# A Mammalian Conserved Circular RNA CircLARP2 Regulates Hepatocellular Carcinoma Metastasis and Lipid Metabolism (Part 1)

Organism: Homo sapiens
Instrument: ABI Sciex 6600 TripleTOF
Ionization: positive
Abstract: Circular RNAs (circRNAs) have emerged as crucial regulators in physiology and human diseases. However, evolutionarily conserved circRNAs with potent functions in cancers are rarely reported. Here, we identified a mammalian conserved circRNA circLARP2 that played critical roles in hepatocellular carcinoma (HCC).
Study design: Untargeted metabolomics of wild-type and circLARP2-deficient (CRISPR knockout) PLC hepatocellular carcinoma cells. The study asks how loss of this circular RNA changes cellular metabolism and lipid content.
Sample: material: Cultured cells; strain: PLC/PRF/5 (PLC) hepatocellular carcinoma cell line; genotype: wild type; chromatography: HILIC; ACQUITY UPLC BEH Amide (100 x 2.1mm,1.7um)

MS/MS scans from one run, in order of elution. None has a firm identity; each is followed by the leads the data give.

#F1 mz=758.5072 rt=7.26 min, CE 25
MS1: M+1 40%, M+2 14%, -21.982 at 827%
# TOP, 50-100%
184.0730 575.4435 699.4349 [C39H65NaO7P+ loss of C3H9N]
# HIGH, 20-50%
86.0968 [C5H12N+] 146.9814 [C2H5NaO4P+] 758.5084 [precursor]
# MID, 5-20%
299.0604 553.4618 [C37H61O3+]
# LOW, 0-5%
85.1015 [C6H13+] 359.0269
Likely the lipid PC O-34:6 (C42H74NO7P, [M+Na]+). Confidence 0.89.

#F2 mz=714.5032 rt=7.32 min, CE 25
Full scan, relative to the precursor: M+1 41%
# TOP, 50-100%
184.0729 [C5H15NO4P+]
# MID, 5-20%
531.4549 655.4516
# LOW, 0-5%
86.0969 [C5H12N+]
Ion formula probably C39H73NO8P+. Likely class: Glycerophospholipids. Confidence 0.88.

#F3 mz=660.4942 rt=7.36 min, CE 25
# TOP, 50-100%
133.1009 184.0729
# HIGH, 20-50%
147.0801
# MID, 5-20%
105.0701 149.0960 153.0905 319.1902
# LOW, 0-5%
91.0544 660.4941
By mass alone: 149.0960 C10H13O+, 147.0801 C10H11O+, 133.1009 C10H13+, 105.0701 C8H9+. The spectrum may be mixed.

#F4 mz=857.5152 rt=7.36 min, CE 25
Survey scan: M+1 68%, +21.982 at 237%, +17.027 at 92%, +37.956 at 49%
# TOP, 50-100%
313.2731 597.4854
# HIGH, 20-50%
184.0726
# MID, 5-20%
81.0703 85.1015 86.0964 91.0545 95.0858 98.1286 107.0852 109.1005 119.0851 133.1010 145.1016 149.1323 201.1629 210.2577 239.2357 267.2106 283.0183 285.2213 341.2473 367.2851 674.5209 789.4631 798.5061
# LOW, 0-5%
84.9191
By mass alone: 149.1323 C11H17+, 145.1016 C11H13+, 133.1010 C10H13+, 107.0852 C8H11+, 95.0858 C7H11+, 91.0545 C7H7+, 86.0964 C5H12N+, 85.1015 C6H13+, 81.0703 C6H9+.

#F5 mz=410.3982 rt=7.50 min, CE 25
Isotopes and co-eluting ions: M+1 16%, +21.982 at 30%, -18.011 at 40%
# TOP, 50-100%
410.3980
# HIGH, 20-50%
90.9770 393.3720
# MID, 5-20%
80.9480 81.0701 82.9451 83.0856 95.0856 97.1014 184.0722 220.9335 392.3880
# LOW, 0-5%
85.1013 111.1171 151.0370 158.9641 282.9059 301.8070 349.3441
Mass differences fit NH3 to 393.3720, H2O to 392.3880. By mass alone: 111.1171 C8H15+, 97.1014 C7H13+, 95.0856 C7H11+, 85.1013 C6H13+, 83.0856 C6H11+, 81.0701 C6H9+.

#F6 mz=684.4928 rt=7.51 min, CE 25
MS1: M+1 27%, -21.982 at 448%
# TOP, 50-100%
625.4190 [C33H63NaO7P+ loss of C3H9N] 684.4922 [precursor]
# HIGH, 20-50%
86.0967 [C5H12N+] 146.9813 [C2H5NaO4P+] 184.0729 355.0695 359.0274 429.0885 467.4105 [C29H55O4+] 479.4448
# MID, 5-20%
85.1016 [C6H13+] 91.0576 225.0420 239.0940 299.0610 360.0278 439.3791 [C27H51O4+] 495.4377 [C29H60NaO4+] 501.4271 [C31H58NaO3+]
# LOW, 0-5%
95.0856 [C7H11+] 167.0549 285.0096 411.3458 [C23H48NaO4+] 430.0907
Likely formula C36H72NO7P ([M+Na]+, ion C36H72NNaO7P+). Likely class: Glycerophospholipids. Confidence 0.93.

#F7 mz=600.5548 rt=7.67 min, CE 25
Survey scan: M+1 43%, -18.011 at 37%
# TOP, 50-100%
600.5591 [precursor]
# HIGH, 20-50%
283.2629 [C18H35O2+] 344.3153 [C20H42NO3+]
# MID, 5-20%
494.4924 [C32H64NO2+]
# LOW, 0-5%
79.0546 [C6H7+] 81.0703 [C6H9+] 83.0857 [C6H11+] 89.0600 93.0701 [C7H9+] 95.0859 [C7H11+] 97.1014 [C7H13+] 107.0858 [C8H11+] 109.1009 [C8H13+] 121.1009 [C9H13+] 123.1169 [C9H15+] 133.0857 135.1161 [C10H15+] 136.1195 177.1112 270.2786 [C17H36NO+] 339.2876 340.2914 362.3281 383.3138 411.3466
Ion formula probably C36H74NO5+. Confidence 0.53.

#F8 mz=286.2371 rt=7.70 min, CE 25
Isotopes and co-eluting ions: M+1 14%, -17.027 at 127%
# TOP, 50-100%
251.1999 [C16H27O2+ loss of H2O + NH3] 269.2104 [C16H29O3+ loss of NH3]
# MID, 5-20%
81.0702 [C6H9+] 95.0856 [C7H11+] 121.1012 [C9H13+] 132.1017 141.1270 [C9H17O+] 155.1424 [C10H19O+] 205.1949 [C15H25+ loss of CH7NO3] 215.1797 [C16H23+ loss of H9NO3] 223.2050 [C15H27O+ loss of CH5NO2] 226.1803 [C13H24NO2+ loss of C3H8O] 233.1896 [C16H25O+ loss of 2 H2O + NH3]
# LOW, 0-5%
113.0963 [C7H13O+]
Likely formula C16H28O3 ([M+NH4]+, ion C16H32NO3+). Confidence 0.85.

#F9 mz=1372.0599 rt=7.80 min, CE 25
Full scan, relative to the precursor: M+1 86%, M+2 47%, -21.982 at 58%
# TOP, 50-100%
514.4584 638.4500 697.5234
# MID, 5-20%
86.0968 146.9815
The ion is C74H150N4NaO12P2+. This ion alone may not settle the call. Some main peaks are unassigned, so the spectrum may be mixed.

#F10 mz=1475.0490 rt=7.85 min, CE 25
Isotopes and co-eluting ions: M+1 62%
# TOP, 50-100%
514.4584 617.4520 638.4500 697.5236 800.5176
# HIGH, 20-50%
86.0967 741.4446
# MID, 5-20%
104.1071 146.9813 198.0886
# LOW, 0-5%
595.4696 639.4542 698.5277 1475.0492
By mass alone: 104.1071 C5H14NO+, 86.0967 C5H12N+.

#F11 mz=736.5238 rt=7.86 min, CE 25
# TOP, 50-100%
184.0729 [C5H15NO4P+] 595.4707
# HIGH, 20-50%
311.2572
# MID, 5-20%
736.5181
# LOW, 0-5%
81.0703 [C6H9+] 95.0858 [C7H11+] 121.1013 [C9H13+]
Ion formula probably C42H75NO7P+. Confidence 0.73. The spectrum may be mixed.

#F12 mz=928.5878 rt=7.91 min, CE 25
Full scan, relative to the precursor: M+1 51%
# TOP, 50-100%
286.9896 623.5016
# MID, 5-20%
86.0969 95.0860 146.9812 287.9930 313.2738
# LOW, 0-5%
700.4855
By mass alone: 95.0860 C7H11+, 86.0969 C5H12N+.

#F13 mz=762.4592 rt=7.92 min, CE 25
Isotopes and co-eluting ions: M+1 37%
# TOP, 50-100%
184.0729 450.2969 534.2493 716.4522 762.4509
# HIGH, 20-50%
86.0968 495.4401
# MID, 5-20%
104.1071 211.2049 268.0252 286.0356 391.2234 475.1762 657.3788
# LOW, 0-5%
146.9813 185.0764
By mass alone: 104.1071 C5H14NO+, 86.0968 C5H12N+.

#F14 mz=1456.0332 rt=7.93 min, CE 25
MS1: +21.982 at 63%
# TOP, 50-100%
184.0729 [C5H15NO4P+]
# MID, 5-20%
86.0967 [C5H12N+] 678.5054 778.5367
# LOW, 0-5%
700.4867 1456.0355 [precursor]
Likely the lipid PC 32:3 (C40H74NO8P, [2M+H]+). This ion alone may not settle the call. Confidence 0.73.

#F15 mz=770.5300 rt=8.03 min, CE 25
# TOP, 50-100%
587.4630 770.5289 [precursor]
# HIGH, 20-50%
86.0968 [C5H12N+] 146.9814 [C2H5NaO4P+] 184.0729 711.4561 [C37H69NaO9P+ loss of C3H9N]
# MID, 5-20%
104.1072 [C5H14NO+] 431.2150 432.2190 439.2199 459.2491 [C21H41NaO7P+] 460.2510 565.4802 [C33H66NaO5+] 646.4784 [C33H70NNaO7P+] 665.4579 702.4951
# LOW, 0-5%
185.0770 186.0776 311.2590 [C19H35O3+] 377.2670 [C21H38NaO4+] 388.1496 [C15H28NNaO7P+] 447.2548 500.4819 501.4875 [C31H65O4+] 693.4538
The ion is C40H78NNaO9P+. Likely class: Glycerophospholipids. This ion alone may not settle the call. Confidence 0.91.

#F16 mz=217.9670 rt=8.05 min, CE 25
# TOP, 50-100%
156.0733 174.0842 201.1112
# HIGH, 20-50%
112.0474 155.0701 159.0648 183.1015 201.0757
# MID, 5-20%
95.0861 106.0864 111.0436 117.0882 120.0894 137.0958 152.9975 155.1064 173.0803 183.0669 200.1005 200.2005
Unassigned.
